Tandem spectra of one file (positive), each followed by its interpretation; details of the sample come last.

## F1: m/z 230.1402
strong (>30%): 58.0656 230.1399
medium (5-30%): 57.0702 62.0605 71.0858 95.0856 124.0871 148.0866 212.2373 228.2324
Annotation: Ion formula probably C12H16N5+. Confidence 0.64. It comes off at 2121 s.
Fragment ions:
- 230.1399: precursor
- 148.0866: C8H10N3+ (loss of C4H6N2)
- 124.0871: C6H10N3+
- 95.0856: C7H11+
- 71.0858: C5H11+
- 58.0656: C3H8N+
- 57.0702: C4H9+
Structure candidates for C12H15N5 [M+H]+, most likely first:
- 12% Cc1cc(C)nc(Nc2nc(C)cc(C)n2)n1
- 12% Cc1cc(Nc2cc(C)nc(C)n2)nc(C)n1
- 4% Cc1cc(Nc2nc(C)cc(C)n2)nc(C)n1 (in silico)
- 72% something else

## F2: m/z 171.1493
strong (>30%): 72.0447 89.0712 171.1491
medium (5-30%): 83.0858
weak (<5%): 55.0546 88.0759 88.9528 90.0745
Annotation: C9H19N2O+; most likely C9H18N2O as [M+H]+. No structure assigned. Confidence 0.90. It comes off at 2122 s.
Fragment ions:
- 171.1491: precursor
- 89.0712: C3H9N2O+ (loss of C6H10)
- 88.0759: C4H10NO+ (loss of C5H9N)
- 83.0858: C6H11+ (loss of C3H8N2O)
- 72.0447: C3H6NO+ (loss of C6H13N)
- 55.0546: C4H7+
Structure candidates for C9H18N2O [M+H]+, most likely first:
- 14% 3-Cyclohexyl-1,1-dimethylurea, CN(C)C(=O)NC1CCCCC1
- 86% something else

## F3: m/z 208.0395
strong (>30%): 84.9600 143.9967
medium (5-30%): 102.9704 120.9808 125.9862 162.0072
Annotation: Likely calcium adduct ion: CaC7H10N3O2+. Confidence 0.80. It comes off at 2123 s.

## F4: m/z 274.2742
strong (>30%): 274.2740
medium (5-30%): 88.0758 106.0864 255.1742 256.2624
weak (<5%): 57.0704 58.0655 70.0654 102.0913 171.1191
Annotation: Ion formula C16H36NO2+; adduct and structure open. Confidence 1.00. It comes off at 2124 s.
Fragment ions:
- 274.2740: precursor
- 256.2624: C16H34NO+ (loss of H2O)
- 106.0864: C4H12NO2+
- 102.0913: C5H12NO+
- 88.0758: C4H10NO+
- 70.0654: C4H8N+
- 58.0655: C3H8N+
- 57.0704: C4H9+

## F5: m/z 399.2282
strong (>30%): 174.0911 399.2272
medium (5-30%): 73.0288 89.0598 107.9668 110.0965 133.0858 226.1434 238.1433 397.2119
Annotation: [M+H]+ of C23H30N2O4; best candidate, uncertain: Mitragynine, CCC1CN2CCc3c([nH]c4cccc(OC)c34)C2CC1C(=COC)C(=O)OC. Class: Corynanthean-type alkaloids. Confidence 0.60. It comes off at 2125 s.
Fragment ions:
- 399.2272: precursor
- 238.1433: C13H20NO3+
- 226.1434: C12H20NO3+
- 174.0911: C11H12NO+
- 110.0965: C7H12N+
- 73.0288: C3H5O2+
Structure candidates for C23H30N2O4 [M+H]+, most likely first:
- 60% Mitragynine, CCC1CN2CCc3c([nH]c4cccc(OC)c34)C2CC1C(=COC)C(=O)OC
- 6% CCC1(C=C(OC)C(=O)OC)CCCN2CCc3c([nH]c4ccc(OC)cc34)C21
- 5% CCC1CN2CCC3(O)C(=Nc4cccc(C)c43)C2CC1C(=COC)C(=O)OC
- 4% CCC1CN2CCc3c([nH]c4cccc(OC)c34)C2CC1C(=CCO)C(=O)OC
- 3% CCC1CN2CCc3c([nH]c4cccc(OC)c34)C2CC1C(=COC)C(=O)CO
- 22% something else

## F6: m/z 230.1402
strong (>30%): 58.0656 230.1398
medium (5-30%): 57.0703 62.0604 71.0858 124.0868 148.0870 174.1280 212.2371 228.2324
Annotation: Ion formula probably C12H16N5+. Confidence 0.64. It comes off at 2125 s.
Fragment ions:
- 230.1398: precursor
- 148.0870: C8H10N3+ (loss of C4H6N2)
- 124.0868: C6H10N3+
- 71.0858: C5H11+
- 58.0656: C3H8N+
- 57.0703: C4H9+
Structure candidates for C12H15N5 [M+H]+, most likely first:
- 12% Cc1cc(C)nc(Nc2nc(C)cc(C)n2)n1
- 12% Cc1cc(Nc2cc(C)nc(C)n2)nc(C)n1
- 4% Cc1cc(Nc2nc(C)cc(C)n2)nc(C)n1 (in silico)
- 72% something else

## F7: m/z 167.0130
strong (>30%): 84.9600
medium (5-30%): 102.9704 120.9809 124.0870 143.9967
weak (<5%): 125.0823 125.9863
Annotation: Reads as inorganic or metal-containing ion. Confidence 0.80. It comes off at 2125 s.

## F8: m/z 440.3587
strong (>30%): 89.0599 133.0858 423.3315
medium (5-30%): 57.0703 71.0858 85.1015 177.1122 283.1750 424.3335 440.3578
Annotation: Tentatively CCCCCCCCCCOCCOCCOCCOCCOCCOCCO or a related isomer (C22H46O7, [M+NH4]+). Class: Organooxygen compounds. Confidence 0.63. It comes off at 2125 s.
Fragment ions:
- 440.3578: precursor
- 423.3315: C22H47O7+ (loss of NH3)
- 283.1750: C12H27O7+
- 177.1122: C8H17O4+
- 133.0858: C6H13O3+
- 89.0599: C4H9O2+
- 85.1015: C6H13+
- 71.0858: C5H11+
- 57.0703: C4H9+
Structure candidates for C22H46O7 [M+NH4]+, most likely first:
- 63% CCCCCCCCCCOCCOCCOCCOCCOCCOCCO
- 6% CC(C)CCCCCCCOCCOCCOCCOCCOCCOCCO
- 31% something else

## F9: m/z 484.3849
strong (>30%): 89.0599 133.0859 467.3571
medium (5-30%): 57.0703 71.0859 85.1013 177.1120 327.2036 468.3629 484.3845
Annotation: Tentatively CCCCCCCCCCOCCOCCOCCOCCOCCOCCOCCO or a related isomer (C24H50O8, [M+NH4]+). Class: Organooxygen compounds. Confidence 0.66. It comes off at 2126 s.
Fragment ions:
- 484.3845: precursor
- 467.3571: C24H51O8+ (loss of NH3)
- 327.2036: C14H31O8+
- 177.1120: C8H17O4+
- 133.0859: C6H13O3+
- 89.0599: C4H9O2+
- 85.1013: C6H13+
- 71.0859: C5H11+
- 57.0703: C4H9+
Structure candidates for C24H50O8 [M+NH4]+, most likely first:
- 66% CCCCCCCCCCOCCOCCOCCOCCOCCOCCOCCO
- 34% something else

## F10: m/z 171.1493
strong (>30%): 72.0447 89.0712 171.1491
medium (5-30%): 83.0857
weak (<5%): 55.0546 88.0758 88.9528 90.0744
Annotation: C9H19N2O+; most likely C9H18N2O as [M+H]+. No structure assigned. Confidence 0.89. It comes off at 2126 s.
Fragment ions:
- 171.1491: precursor
- 89.0712: C3H9N2O+ (loss of C6H10)
- 88.0758: C4H10NO+ (loss of C5H9N)
- 83.0857: C6H11+ (loss of C3H8N2O)
- 72.0447: C3H6NO+ (loss of C6H13N)
- 55.0546: C4H7+
Structure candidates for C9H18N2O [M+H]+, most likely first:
- 14% 3-Cyclohexyl-1,1-dimethylurea, CN(C)C(=O)NC1CCCCC1
- 86% something else

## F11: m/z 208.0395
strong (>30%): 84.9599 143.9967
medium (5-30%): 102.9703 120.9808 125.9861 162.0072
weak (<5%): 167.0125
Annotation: Likely calcium adduct ion: CaC7H10N3O2+. Confidence 0.80. It comes off at 2127 s.

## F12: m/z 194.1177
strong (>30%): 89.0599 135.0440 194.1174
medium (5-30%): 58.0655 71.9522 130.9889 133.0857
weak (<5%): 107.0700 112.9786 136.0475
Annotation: Ion formula C11H16NO2+; adduct and structure open. This scan alone may not settle the call. Confidence 0.98. It comes off at 2128 s.
Fragment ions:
- 194.1174: precursor
- 135.0440: C8H7O2+ (loss of C3H9N)
- 58.0655: C3H8N+
Structure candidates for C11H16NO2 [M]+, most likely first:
- 37% (4-carboxyphenyl)methyl-trimethylazanium, C[N+](C)(C)Cc1ccc(C(=O)O)cc1
- 63% something else

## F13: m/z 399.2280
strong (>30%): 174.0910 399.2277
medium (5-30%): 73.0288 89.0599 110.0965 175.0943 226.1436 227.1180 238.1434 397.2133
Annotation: [M+H]+ of C23H30N2O4; best candidate, uncertain: Mitragynine, CCC1CN2CCc3c([nH]c4cccc(OC)c34)C2CC1C(=COC)C(=O)OC. Confidence 0.60. It comes off at 2129 s.
Fragment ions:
- 399.2277: precursor
- 238.1434: C13H20NO3+
- 227.1180: C14H15N2O+
- 226.1436: C12H20NO3+
- 174.0910: C11H12NO+
- 110.0965: C7H12N+
- 73.0288: C3H5O2+
Structure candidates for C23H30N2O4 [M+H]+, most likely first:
- 60% Mitragynine, CCC1CN2CCc3c([nH]c4cccc(OC)c34)C2CC1C(=COC)C(=O)OC
- 6% CCC1(C=C(OC)C(=O)OC)CCCN2CCc3c([nH]c4ccc(OC)cc34)C21
- 5% CCC1CN2CCC3(O)C(=Nc4cccc(C)c43)C2CC1C(=COC)C(=O)OC
- 4% CCC1CN2CCc3c([nH]c4cccc(OC)c34)C2CC1C(=CCO)C(=O)OC
- 3% CCC1CN2CCc3c([nH]c4cccc(OC)c34)C2CC1C(=COC)C(=O)CO
- 22% something else

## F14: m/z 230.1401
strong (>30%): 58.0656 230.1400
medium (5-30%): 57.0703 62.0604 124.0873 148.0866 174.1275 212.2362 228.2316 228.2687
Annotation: Ion formula probably C12H16N5+. Confidence 0.64. It comes off at 2129 s.
Fragment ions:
- 230.1400: precursor
- 148.0866: C8H10N3+ (loss of C4H6N2)
- 124.0873: C6H10N3+
- 58.0656: C3H8N+
- 57.0703: C4H9+
Structure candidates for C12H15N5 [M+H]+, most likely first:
- 12% Cc1cc(C)nc(Nc2nc(C)cc(C)n2)n1
- 12% Cc1cc(Nc2cc(C)nc(C)n2)nc(C)n1
- 4% Cc1cc(Nc2nc(C)cc(C)n2)nc(C)n1 (in silico)
- 72% something else

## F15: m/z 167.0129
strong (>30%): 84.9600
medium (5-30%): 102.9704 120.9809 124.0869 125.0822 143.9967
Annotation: Reads as inorganic or metal-containing ion. Confidence 0.80. It comes off at 2129 s.

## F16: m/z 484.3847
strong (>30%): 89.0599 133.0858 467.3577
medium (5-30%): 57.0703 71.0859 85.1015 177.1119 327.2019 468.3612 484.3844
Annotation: Tentatively CCCCCCCCCCOCCOCCOCCOCCOCCOCCOCCO or a related isomer (C24H50O8, [M+NH4]+). Class: Organooxygen compounds. Confidence 0.67. It comes off at 2129 s.
Fragment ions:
- 484.3844: precursor
- 467.3577: C24H51O8+ (loss of NH3)
- 327.2019: C14H31O8+
- 177.1119: C8H17O4+
- 133.0858: C6H13O3+
- 89.0599: C4H9O2+
- 85.1015: C6H13+
- 71.0859: C5H11+
- 57.0703: C4H9+
Structure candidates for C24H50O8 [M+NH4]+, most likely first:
- 67% CCCCCCCCCCOCCOCCOCCOCCOCCOCCOCCO
- 33% something else

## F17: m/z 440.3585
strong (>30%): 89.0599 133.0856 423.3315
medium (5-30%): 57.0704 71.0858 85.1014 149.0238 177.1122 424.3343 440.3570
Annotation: Tentatively CCCCCCCCCCOCCOCCOCCOCCOCCOCCO or a related isomer (C22H46O7, [M+NH4]+). Class: Organooxygen compounds. Confidence 0.61. It comes off at 2130 s.
Fragment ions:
- 440.3570: precursor
- 423.3315: C22H47O7+ (loss of NH3)
- 177.1122: C8H17O4+
- 133.0856: C6H13O3+
- 89.0599: C4H9O2+
- 85.1014: C6H13+
- 71.0858: C5H11+
- 57.0704: C4H9+
Structure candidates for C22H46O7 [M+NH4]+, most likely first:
- 61% CCCCCCCCCCOCCOCCOCCOCCOCCOCCO
- 6% CC(C)CCCCCCCOCCOCCOCCOCCOCCOCCO
- 33% something else

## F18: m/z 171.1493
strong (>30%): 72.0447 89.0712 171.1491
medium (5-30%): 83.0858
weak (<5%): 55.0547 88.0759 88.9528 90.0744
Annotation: C9H19N2O+; most likely C9H18N2O as [M+H]+. No structure assigned. Confidence 0.89. It comes off at 2130 s.
Fragment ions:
- 171.1491: precursor
- 89.0712: C3H9N2O+ (loss of C6H10)
- 83.0858: C6H11+ (loss of C3H8N2O)
- 72.0447: C3H6NO+ (loss of C6H13N)
- 55.0547: C4H7+
Structure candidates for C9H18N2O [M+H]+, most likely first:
- 14% 3-Cyclohexyl-1,1-dimethylurea, CN(C)C(=O)NC1CCCCC1
- 86% something else

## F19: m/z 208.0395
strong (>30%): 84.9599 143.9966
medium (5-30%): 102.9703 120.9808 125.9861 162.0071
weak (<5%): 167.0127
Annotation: Likely calcium adduct ion: CaC7H10N3O2+. Confidence 0.80. It comes off at 2131 s.

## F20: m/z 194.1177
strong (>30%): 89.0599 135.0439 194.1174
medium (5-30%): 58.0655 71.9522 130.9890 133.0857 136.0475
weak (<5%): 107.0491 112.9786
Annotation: Ion formula C11H16NO2+; adduct and structure open. This scan alone may not settle the call. Confidence 0.98. It comes off at 2132 s.
Fragment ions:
- 194.1174: precursor
- 135.0439: C8H7O2+ (loss of C3H9N)
- 107.0491: C7H7O+ (loss of C4H9NO)
- 58.0655: C3H8N+
Structure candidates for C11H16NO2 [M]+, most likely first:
- 37% (4-carboxyphenyl)methyl-trimethylazanium, C[N+](C)(C)Cc1ccc(C(=O)O)cc1
- 63% something else

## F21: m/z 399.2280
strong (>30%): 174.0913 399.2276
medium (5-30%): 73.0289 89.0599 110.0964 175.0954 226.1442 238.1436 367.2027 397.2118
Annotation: [M+H]+ of C23H30N2O4; best candidate, uncertain: Mitragynine, CCC1CN2CCc3c([nH]c4cccc(OC)c34)C2CC1C(=COC)C(=O)OC. Class: Corynanthean-type alkaloids. Confidence 0.61. It comes off at 2133 s.
Fragment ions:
- 399.2276: precursor
- 367.2027: C22H27N2O3+ (loss of CH4O)
- 238.1436: C13H20NO3+
- 226.1442: C12H20NO3+
- 174.0913: C11H12NO+
- 110.0964: C7H12N+
- 73.0289: C3H5O2+
Structure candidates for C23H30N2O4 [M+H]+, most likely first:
- 61% Mitragynine, CCC1CN2CCc3c([nH]c4cccc(OC)c34)C2CC1C(=COC)C(=O)OC
- 6% CCC1(C=C(OC)C(=O)OC)CCCN2CCc3c([nH]c4ccc(OC)cc34)C21
- 5% CCC1CN2CCC3(O)C(=Nc4cccc(C)c43)C2CC1C(=COC)C(=O)OC
- 4% CCC1CN2CCc3c([nH]c4cccc(OC)c34)C2CC1C(=CCO)C(=O)OC
- 3% CCC1CN2CCc3c([nH]c4cccc(OC)c34)C2CC1C(=COC)C(=O)CO
- 21% something else

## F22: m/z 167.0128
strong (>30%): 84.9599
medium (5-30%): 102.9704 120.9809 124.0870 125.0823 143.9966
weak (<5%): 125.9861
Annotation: Reads as inorganic or metal-containing ion. Confidence 0.80. It comes off at 2133 s.

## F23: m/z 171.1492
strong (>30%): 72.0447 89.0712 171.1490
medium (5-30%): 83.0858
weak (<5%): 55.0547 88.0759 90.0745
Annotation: C9H19N2O+; most likely C9H18N2O as [M+H]+. No structure assigned. Confidence 0.90. It comes off at 2134 s.
Fragment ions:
- 171.1490: precursor
- 89.0712: C3H9N2O+ (loss of C6H10)
- 83.0858: C6H11+ (loss of C3H8N2O)
- 72.0447: C3H6NO+ (loss of C6H13N)
- 55.0547: C4H7+
Structure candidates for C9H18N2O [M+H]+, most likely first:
- 14% 3-Cyclohexyl-1,1-dimethylurea, CN(C)C(=O)NC1CCCCC1
- 86% something else

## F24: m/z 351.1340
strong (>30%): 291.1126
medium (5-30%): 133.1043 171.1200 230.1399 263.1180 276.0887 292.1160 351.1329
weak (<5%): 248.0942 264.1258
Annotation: C20H19N2O4+; most likely C20H18N2O4 as [M+H]+. No structure assigned. Confidence 0.80. It comes off at 2135 s.
Fragment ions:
- 351.1329: precursor
- 291.1126: C18H15N2O2+ (loss of C2H4O2)
- 263.1180: C17H15N2O+ (loss of C3H4O3)

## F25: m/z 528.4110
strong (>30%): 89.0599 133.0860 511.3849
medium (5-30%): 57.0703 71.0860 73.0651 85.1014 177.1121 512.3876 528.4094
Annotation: [M+NH4]+ of C26H54O9; probably CCCCCCCCCCOCCOCCOCCOCCOCCOCCOCCOCCO or a near isomer. Class: Organooxygen compounds. Confidence 0.70. It comes off at 2135 s.
Fragment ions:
- 528.4094: precursor
- 511.3849: C26H55O9+ (loss of NH3)
- 177.1121: C8H17O4+
- 133.0860: C6H13O3+
- 89.0599: C4H9O2+
- 85.1014: C6H13+
- 73.0651: C4H9O+
- 71.0860: C5H11+
- 57.0703: C4H9+
Structure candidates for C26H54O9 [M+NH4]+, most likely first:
- 70% CCCCCCCCCCOCCOCCOCCOCCOCCOCCOCCOCCO
- 30% something else

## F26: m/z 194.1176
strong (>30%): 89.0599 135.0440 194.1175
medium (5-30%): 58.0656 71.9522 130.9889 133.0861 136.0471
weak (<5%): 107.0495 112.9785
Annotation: Ion formula C11H16NO2+; adduct and structure open. This scan alone may not settle the call. Confidence 0.98. It comes off at 2136 s.
Fragment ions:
- 194.1175: precursor
- 135.0440: C8H7O2+ (loss of C3H9N)
- 107.0495: C7H7O+ (loss of C4H9NO)
- 58.0656: C3H8N+
Structure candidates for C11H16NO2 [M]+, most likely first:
- 37% (4-carboxyphenyl)methyl-trimethylazanium, C[N+](C)(C)Cc1ccc(C(=O)O)cc1
- 63% something else

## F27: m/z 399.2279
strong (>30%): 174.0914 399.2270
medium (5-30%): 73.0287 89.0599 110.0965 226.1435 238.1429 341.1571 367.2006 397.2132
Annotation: [M+H]+ of C23H30N2O4; best candidate, uncertain: Mitragynine, CCC1CN2CCc3c([nH]c4cccc(OC)c34)C2CC1C(=COC)C(=O)OC. Class: Corynanthean-type alkaloids. Confidence 0.60. It comes off at 2137 s.
Fragment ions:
- 399.2270: precursor
- 367.2006: C22H27N2O3+ (loss of CH4O)
- 238.1429: C13H20NO3+
- 226.1435: C12H20NO3+
- 174.0914: C11H12NO+
- 110.0965: C7H12N+
- 73.0287: C3H5O2+
Structure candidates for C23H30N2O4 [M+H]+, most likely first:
- 60% Mitragynine, CCC1CN2CCc3c([nH]c4cccc(OC)c34)C2CC1C(=COC)C(=O)OC
- 6% CCC1(C=C(OC)C(=O)OC)CCCN2CCc3c([nH]c4ccc(OC)cc34)C21
- 5% CCC1CN2CCC3(O)C(=Nc4cccc(C)c43)C2CC1C(=COC)C(=O)OC
- 4% CCC1CN2CCc3c([nH]c4cccc(OC)c34)C2CC1C(=CCO)C(=O)OC
- 3% CCC1CN2CCc3c([nH]c4cccc(OC)c34)C2CC1C(=COC)C(=O)CO
- 22% something else

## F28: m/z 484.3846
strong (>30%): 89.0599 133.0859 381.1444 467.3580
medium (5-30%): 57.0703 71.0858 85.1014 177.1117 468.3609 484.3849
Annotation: Tentatively CCCCCCCCCCOCCOCCOCCOCCOCCOCCOCCO or a related isomer (C24H50O8, [M+NH4]+). Confidence 0.66. It comes off at 2137 s.
Fragment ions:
- 484.3849: precursor
- 467.3580: C24H51O8+ (loss of NH3)
- 177.1117: C8H17O4+
- 133.0859: C6H13O3+
- 89.0599: C4H9O2+
- 85.1014: C6H13+
- 71.0858: C5H11+
- 57.0703: C4H9+
Structure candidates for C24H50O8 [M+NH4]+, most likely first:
- 66% CCCCCCCCCCOCCOCCOCCOCCOCCOCCOCCO
- 34% something else

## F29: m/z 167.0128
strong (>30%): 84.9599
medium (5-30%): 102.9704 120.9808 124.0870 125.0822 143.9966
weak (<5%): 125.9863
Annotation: Reads as inorganic or metal-containing ion. Confidence 0.80. It comes off at 2137 s.

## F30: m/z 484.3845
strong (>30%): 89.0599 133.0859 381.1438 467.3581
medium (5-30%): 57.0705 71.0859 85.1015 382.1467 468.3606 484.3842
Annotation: Tentatively CCCCCCCCCCOCCOCCOCCOCCOCCOCCOCCO or a related isomer (C24H50O8, [M+NH4]+). Class: Organooxygen compounds. Confidence 0.63. It comes off at 2141 s.
Fragment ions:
- 484.3842: precursor
- 467.3581: C24H51O8+ (loss of NH3)
- 133.0859: C6H13O3+
- 89.0599: C4H9O2+
- 85.1015: C6H13+
- 71.0859: C5H11+
- 57.0705: C4H9+
Structure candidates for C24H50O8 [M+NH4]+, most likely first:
- 63% CCCCCCCCCCOCCOCCOCCOCCOCCOCCOCCO
- 37% something else

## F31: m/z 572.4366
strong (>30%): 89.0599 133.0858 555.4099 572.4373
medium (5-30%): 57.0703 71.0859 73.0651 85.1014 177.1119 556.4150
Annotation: Tentatively CCCCCCCCCCOCCOCCOCCOCCOCCOCCOCCOCCOCCO or a related isomer (C28H58O10, [M+NH4]+). Class: Organooxygen compounds. Confidence 0.53. It comes off at 2141 s.
Fragment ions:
- 572.4373: precursor
- 555.4099: C28H59O10+ (loss of NH3)
- 177.1119: C8H17O4+
- 133.0858: C6H13O3+
- 89.0599: C4H9O2+
- 85.1014: C6H13+
- 73.0651: C4H9O+
- 71.0859: C5H11+
- 57.0703: C4H9+
Structure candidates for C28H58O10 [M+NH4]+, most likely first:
- 53% CCCCCCCCCCOCCOCCOCCOCCOCCOCCOCCOCCOCCO
- 4% CC(C)CCCCCCCOCCOCCOCCOCCOCCOCCOCCOCCOCCO
- 43% something else

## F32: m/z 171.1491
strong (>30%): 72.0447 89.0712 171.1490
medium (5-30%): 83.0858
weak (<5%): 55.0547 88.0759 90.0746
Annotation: C9H19N2O+; most likely C9H18N2O as [M+H]+. No structure assigned. Confidence 0.89. It comes off at 2142 s.
Fragment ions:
- 171.1490: precursor
- 89.0712: C3H9N2O+ (loss of C6H10)
- 88.0759: C4H10NO+ (loss of C5H9N)
- 83.0858: C6H11+ (loss of C3H8N2O)
- 72.0447: C3H6NO+ (loss of C6H13N)
- 55.0547: C4H7+
Structure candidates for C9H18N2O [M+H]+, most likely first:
- 14% 3-Cyclohexyl-1,1-dimethylurea, CN(C)C(=O)NC1CCCCC1
- 86% something else

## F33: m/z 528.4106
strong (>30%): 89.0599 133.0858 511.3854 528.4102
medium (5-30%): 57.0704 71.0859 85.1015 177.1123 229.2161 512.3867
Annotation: [M+NH4]+ of C26H54O9; probably CCCCCCCCCCOCCOCCOCCOCCOCCOCCOCCOCCO or a near isomer. Class: Organooxygen compounds. Confidence 0.70. It comes off at 2143 s.
Fragment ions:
- 528.4102: precursor
- 511.3854: C26H55O9+ (loss of NH3)
- 229.2161: C14H29O2+
- 177.1123: C8H17O4+
- 133.0858: C6H13O3+
- 89.0599: C4H9O2+
- 85.1015: C6H13+
- 71.0859: C5H11+
- 57.0704: C4H9+
Structure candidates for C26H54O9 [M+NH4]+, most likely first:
- 70% CCCCCCCCCCOCCOCCOCCOCCOCCOCCOCCOCCO
- 30% something else

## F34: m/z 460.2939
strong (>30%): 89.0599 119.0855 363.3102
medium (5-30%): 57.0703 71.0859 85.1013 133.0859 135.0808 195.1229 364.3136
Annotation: C20H46NO8S+; most likely C20H42O8S as [M+NH4]+. No structure assigned. This scan alone may not settle the call. Confidence 0.82. It comes off at 2143 s.
Fragment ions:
- 363.3102: C20H43O5+ (loss of H3NO3S)
- 195.1229: C8H19O5+
- 135.0808: C9H11O+
- 133.0859: C6H13O3+
- 119.0855: C9H11+
- 89.0599: C4H9O2+
- 85.1013: C6H13+
- 71.0859: C5H11+
- 57.0703: C4H9+
Structure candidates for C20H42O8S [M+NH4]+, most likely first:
- 44% CCCCCCCCCCCCOCCOCCOCCOCCOS(=O)(=O)O
- 56% something else

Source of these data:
Sample origin: Mitragyna speciosa
Acquired on: Q Exactive Plus
Run details: material: leaf; method: positive mode, Q Exactive Plus; strain: red vein
Dataset: Mitragyna speciosa alkaloid fraction from MeOH crude extract
MassIVE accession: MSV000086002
